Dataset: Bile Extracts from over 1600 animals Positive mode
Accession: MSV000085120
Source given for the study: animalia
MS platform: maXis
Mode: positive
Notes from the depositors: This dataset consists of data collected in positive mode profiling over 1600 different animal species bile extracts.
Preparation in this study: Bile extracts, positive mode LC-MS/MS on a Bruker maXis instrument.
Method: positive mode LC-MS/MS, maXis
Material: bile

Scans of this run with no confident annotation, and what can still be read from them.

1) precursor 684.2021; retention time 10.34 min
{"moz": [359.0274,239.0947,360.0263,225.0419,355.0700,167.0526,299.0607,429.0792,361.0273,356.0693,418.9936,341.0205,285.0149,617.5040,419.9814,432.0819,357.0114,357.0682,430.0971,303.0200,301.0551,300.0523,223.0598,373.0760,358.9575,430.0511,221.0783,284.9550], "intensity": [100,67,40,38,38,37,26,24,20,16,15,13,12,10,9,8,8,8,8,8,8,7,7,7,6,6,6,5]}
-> Reads as siloxane background ion. A better scan would help confirm this.

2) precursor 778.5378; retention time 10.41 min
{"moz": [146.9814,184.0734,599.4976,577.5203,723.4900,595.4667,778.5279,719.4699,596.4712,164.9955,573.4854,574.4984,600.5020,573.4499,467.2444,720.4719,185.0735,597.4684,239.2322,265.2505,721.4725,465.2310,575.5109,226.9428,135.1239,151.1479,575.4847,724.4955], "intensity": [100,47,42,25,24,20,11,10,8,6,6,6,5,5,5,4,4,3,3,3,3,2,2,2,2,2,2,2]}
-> Ion formula probably C44H77NO8P+. Likely class: Glycerophospholipids. A better scan would help confirm this.
Peak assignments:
- 778.5279: precursor
- 723.4900: C41H72O8P+ loss of C3H5N
- 577.5203: C37H69O4+
- 573.4854: C37H65O4+
- 573.4499: C36H61O5+
- 184.0734: C5H15NO4P+
- 164.9955: C4H6O5P+

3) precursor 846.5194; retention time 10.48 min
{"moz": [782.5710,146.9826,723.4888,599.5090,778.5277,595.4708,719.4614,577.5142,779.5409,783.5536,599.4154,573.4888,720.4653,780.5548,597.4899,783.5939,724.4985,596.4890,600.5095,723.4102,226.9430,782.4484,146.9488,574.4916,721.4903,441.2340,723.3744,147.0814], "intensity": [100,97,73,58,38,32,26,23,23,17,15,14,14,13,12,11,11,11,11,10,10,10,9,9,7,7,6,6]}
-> Ion formula probably C45H78NNaO10P+. Another ion of the same compound would help confirm this.
